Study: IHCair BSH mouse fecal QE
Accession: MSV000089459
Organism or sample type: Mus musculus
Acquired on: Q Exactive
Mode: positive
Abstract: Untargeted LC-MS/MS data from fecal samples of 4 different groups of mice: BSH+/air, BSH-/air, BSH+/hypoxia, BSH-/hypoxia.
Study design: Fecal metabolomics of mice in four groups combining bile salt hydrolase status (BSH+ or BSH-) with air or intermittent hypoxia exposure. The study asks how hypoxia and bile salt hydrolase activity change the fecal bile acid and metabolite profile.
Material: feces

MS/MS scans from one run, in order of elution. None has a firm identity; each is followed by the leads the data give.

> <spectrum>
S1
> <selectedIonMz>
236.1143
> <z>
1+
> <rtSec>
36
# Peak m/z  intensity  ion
84.0446  32  C4H6NO+ (loss of C5H12O5)
84.0812  8  C5H10N+ (loss of C4H8O6)
86.0602  7  C4H8NO+ (loss of C5H10O5)
86.0967  10  C5H12N+ (loss of C4H6O6)
87.0443  14  C4H7O2+ (loss of C5H11NO4)
88.0396  18  C3H6NO2+ (loss of C6H12O4)
96.0445  14  C5H6NO+ (loss of C4H12O5)
97.0286  5  C5H5O2+ (loss of C4H13NO4)
98.0604  16  C5H8NO+ (loss of C4H10O5)
102.0551  4  C4H8NO2+ (loss of C5H10O4)
104.0528  14
110.0602  6  C6H8NO+ (loss of C3H10O5)
110.0714  5
112.0759  4  C6H10NO+ (loss of C3H8O5)
116.0708  6  C5H10NO2+ (loss of C4H8O4)
123.0557  5
124.0758  5  C7H10NO+ (loss of C2H8O5)
126.0552  100  C6H8NO2+ (loss of C3H10O4)
127.0389  13  C6H7O3+ (loss of C3H11NO3)
129.1022  7
133.0321  36
138.0553  63  C7H8NO2+ (loss of C2H10O4)
141.0552  5  C7H9O3+ (loss of C2H9NO3)
142.0866  36  C7H12NO2+ (loss of C2H6O4)
144.0657  68  C6H10NO3+ (loss of C3H8O3)
150.0585  46
156.0591  5
162.0583  6
168.0661  17  C8H10NO3+ (loss of CH8O3)
172.0612  4  C7H10NO4+ (loss of C2H8O2)
186.0763  51  C8H12NO4+ (loss of CH6O2)
190.0893  37
190.1440  9
200.0370  7
204.0867  34  C8H14NO5+ (loss of CH4O)
218.0484  7
$$$$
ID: [M+H]+ of C9H17NO6; probably Methyl 2-acetamido-2-deoxy-glucopyranoside, COC1OC(CO)C(O)C(O)C1NC(C)=O or a near isomer. Estimated probability 0.77.
Possible structures for C9H17NO6 [M+H]+ (probability): Methyl 2-acetamido-2-deoxy-glucopyranoside, COC1OC(CO)C(O)C(O)C1NC(C)=O: 0.27 | COC1OC(CO)C(O)C(NC(C)=O)C1O: 0.04 | COC1OC(C(O)CO)C(O)C1NC(C)=O: 0.03 | none of these: 0.66

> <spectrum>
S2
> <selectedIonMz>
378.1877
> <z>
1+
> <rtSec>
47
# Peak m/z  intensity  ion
86.0966  100  C5H12N+
98.0603  4  C5H8NO+
106.0501  2
114.0552  3
124.0396  3
130.0500  2
132.0656  3
157.1335  4  C8H17N2O+
201.0874  6  C8H13N2O4+ (loss of C7H15NO4)
202.0715  1
211.0725  1
219.0985  1
229.0826  8  C9H13N2O5+ (loss of C6H15NO3)
245.1499  6  C11H21N2O4+ (loss of C4H7NO4)
247.0929  10  C9H15N2O6+ (loss of C6H13NO2)
265.1038  2
273.1450  22  C12H21N2O5+ (loss of C3H7NO3)
311.0147  1
360.1784  4
$$$$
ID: C15H28N3O8+; most likely C15H27N3O8 as [M+H]+. No structure assigned. Estimated probability 0.87.

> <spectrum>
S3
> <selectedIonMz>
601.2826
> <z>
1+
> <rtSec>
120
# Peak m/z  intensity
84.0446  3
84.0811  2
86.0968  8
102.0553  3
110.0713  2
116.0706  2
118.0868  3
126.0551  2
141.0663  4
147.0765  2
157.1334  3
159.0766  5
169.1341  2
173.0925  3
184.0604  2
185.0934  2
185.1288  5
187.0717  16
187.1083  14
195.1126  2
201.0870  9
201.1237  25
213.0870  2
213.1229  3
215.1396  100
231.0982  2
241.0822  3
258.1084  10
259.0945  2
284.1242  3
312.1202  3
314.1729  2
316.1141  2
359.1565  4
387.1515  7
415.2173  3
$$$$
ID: Fragments with one fitting formula: 159.0766 C6H11N2O3+, 86.0968 C5H12N+. Formula candidates: C24H45N2O15+ 0.43.

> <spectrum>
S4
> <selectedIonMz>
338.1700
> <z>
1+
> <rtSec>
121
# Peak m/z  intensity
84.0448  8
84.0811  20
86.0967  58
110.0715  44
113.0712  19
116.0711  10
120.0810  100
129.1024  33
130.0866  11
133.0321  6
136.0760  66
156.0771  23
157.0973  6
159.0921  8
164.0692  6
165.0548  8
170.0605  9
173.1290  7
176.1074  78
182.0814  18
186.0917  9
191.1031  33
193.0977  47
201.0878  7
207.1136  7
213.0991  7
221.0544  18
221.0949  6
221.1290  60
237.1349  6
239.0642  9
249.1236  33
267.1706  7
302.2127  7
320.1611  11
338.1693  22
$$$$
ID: Fragments with one fitting formula: 173.1290 C8H17N2O2+, 159.0921 C10H11N2+, 157.0973 C7H13N2O2+, 156.0771 C6H10N3O2+, 136.0760 C8H10NO+, 130.0866 C6H12NO2+, 129.1024 C6H13N2O+, 120.0810 C8H10N+, 116.0711 C5H10NO2+, 113.0712 C5H9N2O+, 110.0715 C5H8N3+, 86.0967 C5H12N+, 84.0811 C5H10N+, 84.0448 C4H6NO+. Often a marker: 136.0760 (tyrosine immonium), 120.0810 (phenylalanine immonium), 110.0715 (histidine immonium); isomers are possible.

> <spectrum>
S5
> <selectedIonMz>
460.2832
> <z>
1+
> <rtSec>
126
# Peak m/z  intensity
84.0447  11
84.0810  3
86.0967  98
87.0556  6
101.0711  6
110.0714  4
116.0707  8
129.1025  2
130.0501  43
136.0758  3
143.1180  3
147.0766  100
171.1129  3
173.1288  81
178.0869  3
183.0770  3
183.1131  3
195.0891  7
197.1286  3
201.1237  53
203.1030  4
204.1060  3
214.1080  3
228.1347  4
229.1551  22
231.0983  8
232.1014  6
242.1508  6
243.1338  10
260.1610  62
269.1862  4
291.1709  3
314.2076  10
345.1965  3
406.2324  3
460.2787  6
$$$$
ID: Fragments with one fitting formula: 173.1288 C8H17N2O2+, 147.0766 C5H11N2O3+, 130.0501 C5H8NO3+, 116.0707 C5H10NO2+, 101.0711 C4H9N2O+, 87.0556 C3H7N2O+, 86.0967 C5H12N+, 84.0447 C4H6NO+. Often a marker: 86.0967 (leucine or isoleucine immonium); isomers are possible.

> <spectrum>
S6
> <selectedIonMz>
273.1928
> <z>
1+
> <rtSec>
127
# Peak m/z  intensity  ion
81.0702  2  C6H9+ (loss of C6H16N4O3)
84.0811  4  C5H10N+ (loss of C7H15N3O3)
86.0967  38  C5H12N+ (loss of C7H13N3O3)
93.0700  2  C7H9+ (loss of C5H16N4O3)
100.0757  7  C5H10NO+ (loss of C7H15N3O2)
101.0601  2  C5H9O2+ (loss of C7H16N4O)
114.0915  2
116.0708  4  C5H10NO2+ (loss of C7H15N3O)
117.0705  2
123.1173  2  C9H15+ (loss of C3H10N4O3)
124.1203  3
127.0325  4
131.0857  2
132.1019  2  C6H14NO2+ (loss of C6H11N3O)
133.0320  4
134.0350  2
136.0759  18  C8H10NO+ (loss of C4H15N3O2)
140.0703  2  C7H10NO2+ (loss of C5H15N3O)
142.0976  5  C6H12N3O+ (loss of C6H13NO2)
145.1014  3
160.1084  41  C6H14N3O2+ (loss of C6H11NO)
167.1547  2  C10H19N2+ (loss of C2H6N2O3)
168.1384  10  C10H18NO+ (loss of C2H7N3O2)
186.1061  21
187.1106  2
191.0701  2
203.0820  4
213.1605  8  C11H21N2O2+ (loss of CH4N2O)
214.1441  36  C11H20NO3+ (loss of CH5N3)
219.1027  2
227.0820  10
227.1394  4  C11H19N2O3+ (loss of CH6N2)
230.0966  6
255.0770  42
256.1665  4  C12H22N3O3+ (loss of NH3)
273.1920  100  C12H25N4O3+ (precursor)
$$$$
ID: C12H25N4O3+; most likely C12H24N4O3 as [M+H]+. No structure assigned. Likely class: Carboxylic acids and derivatives. Estimated probability 0.96.
Possible structures for C12H24N4O3 [M+H]+ (probability): CCC(C)C(NC(=O)CCCCNC(=N)N)C(=O)O (in silico): 0.11 | CC(C)CC(NC(=O)CCCCNC(=N)N)C(=O)O (in silico): 0.08 | none of these: 0.81

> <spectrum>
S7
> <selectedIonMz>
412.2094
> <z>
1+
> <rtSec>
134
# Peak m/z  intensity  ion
86.0967  17  C5H12N+
104.1072  100  C5H14NO+
109.1013  3
116.0707  1
125.0000  6  C2H6O4P+
155.1070  1
183.0770  1
184.0736  94  C5H15NO4P+
213.1239  4
214.1271  3
229.1434  4
394.1996  9  C17H33NO7P+ (loss of H2O)
412.2097  32  C17H35NO8P+ (precursor)
$$$$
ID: Tentatively the lipid LPC 9:1;O (C17H34NO8P, [M+H]+). Estimated probability 0.75.

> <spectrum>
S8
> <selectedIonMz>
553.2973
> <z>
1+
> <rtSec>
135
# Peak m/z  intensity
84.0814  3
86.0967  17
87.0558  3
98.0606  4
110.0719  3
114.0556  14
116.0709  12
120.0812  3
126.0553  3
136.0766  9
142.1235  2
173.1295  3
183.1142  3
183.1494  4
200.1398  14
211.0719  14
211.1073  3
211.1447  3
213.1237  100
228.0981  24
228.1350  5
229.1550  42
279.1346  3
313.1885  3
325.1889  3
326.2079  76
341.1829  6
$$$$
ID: Fragments with one fitting formula: 136.0766 C8H10NO+, 116.0709 C5H10NO2+, 114.0556 C5H8NO2+, 86.0967 C5H12N+. Often a marker: 86.0967 (leucine or isoleucine immonium); isomers are possible.

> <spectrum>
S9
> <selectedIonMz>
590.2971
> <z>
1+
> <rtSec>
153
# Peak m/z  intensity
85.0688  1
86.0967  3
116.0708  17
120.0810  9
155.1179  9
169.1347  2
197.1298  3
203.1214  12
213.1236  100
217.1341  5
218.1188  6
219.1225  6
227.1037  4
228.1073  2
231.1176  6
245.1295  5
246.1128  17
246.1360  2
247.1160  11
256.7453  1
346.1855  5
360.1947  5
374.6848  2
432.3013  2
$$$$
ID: Fragments with one fitting formula: 155.1179 C8H15N2O+, 120.0810 C8H10N+, 116.0708 C5H10NO2+.

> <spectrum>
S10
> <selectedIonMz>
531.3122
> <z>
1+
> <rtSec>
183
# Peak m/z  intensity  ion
119.0855  4  C9H11+
120.8477  3
126.0221  81  C2H8NO3S+
133.1017  6  C10H13+
157.1012  4  C12H13+
159.1163  4
163.9944  3
175.1124  4  C12H15O+
208.0643  11  C7H14NO4S+
211.1484  5  C16H19+
215.1445  3
225.1637  5  C17H21+
225.8040  3
229.1589  5  C16H21O+
241.1572  4
243.1741  7  C17H23O+
277.1954  5
295.2083  4
312.8420  3
317.2271  7
325.2489  4  C18H33N2O3+
335.2376  38
353.2485  41
460.2539  22  C26H38NO4S+ (loss of H9NO3)
478.2634  100  C26H40NO5S+ (loss of 2 H2O + NH3)
496.2722  13  C26H42NO6S+ (loss of H2O + NH3)
514.2854  8  C26H44NO7S+ (loss of NH3)
$$$$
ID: Best ion formula, uncertain: C26H47N2O7S+. Estimated probability 0.67.
Possible structures for C26H43NO7S [M+NH4]+ (probability): CC(CCC(=O)NCCS(=O)(=O)O)C1CCC2C3C(=O)C(O)C4CC(O)CCC4(C)C3CCC12C (in silico): 0.14 | none of these: 0.86

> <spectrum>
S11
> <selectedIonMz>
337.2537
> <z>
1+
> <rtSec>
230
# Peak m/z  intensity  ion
75.9923  6
81.0704  12  C6H9+
83.0859  6  C6H11+
93.0700  11  C7H9+
95.0857  11  C7H11+
99.0808  18  C6H11O+
107.0859  9  C8H11+
121.1018  9  C9H13+
127.0757  22
143.0855  7  C11H11+ (loss of C13H22O)
145.1013  9  C11H13+ (loss of C13H20O)
159.1169  18  C12H15+ (loss of C12H18O)
173.1326  9  C13H17+ (loss of C11H16O)
185.1329  11  C14H17+ (loss of C10H16O)
189.1266  6
209.1337  9  C16H17+ (loss of C8H16O)
211.1489  11  C16H19+ (loss of C8H14O)
223.1490  23  C17H19+ (loss of C7H14O)
240.1463  6
249.1643  11  C19H21+ (loss of C5H12O)
263.1796  14  C20H23+ (loss of C4H10O)
273.0518  6
281.2784  6
284.2085  7
319.2436  46  C24H31+ (loss of H2O)
337.2532  100  C24H33O+ (precursor)
$$$$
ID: Best ion formula, uncertain: C24H33O+. Estimated probability 0.84.

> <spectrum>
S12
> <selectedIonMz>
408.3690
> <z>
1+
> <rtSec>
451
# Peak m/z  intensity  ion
85.1015  5  C6H13+
87.0641  2
89.0599  87
102.9641  2
107.0705  4  C4H11O3+
133.0860  47
151.0968  8  C6H15O4+
177.1118  8
178.9802  2
187.0616  2
195.1230  100  C8H19O5+
270.0185  2
311.0077  3
391.3430  6  C22H47O5+ (loss of NH3)
408.3680  13  C22H50NO5+ (precursor)
$$$$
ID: Tentatively 2-[2-[2-(2-tetradecoxyethoxy)ethoxy]ethoxy]ethanol, CCCCCCCCCCCCCCOCCOCCOCCOCCO or a related isomer (C22H46O5, [M+NH4]+). Estimated probability 0.64.
Possible structures for C22H46O5 [M+NH4]+ (probability): 2-[2-[2-(2-tetradecoxyethoxy)ethoxy]ethoxy]ethanol, CCCCCCCCCCCCCCOCCOCCOCCOCCO: 0.64 | none of these: 0.36
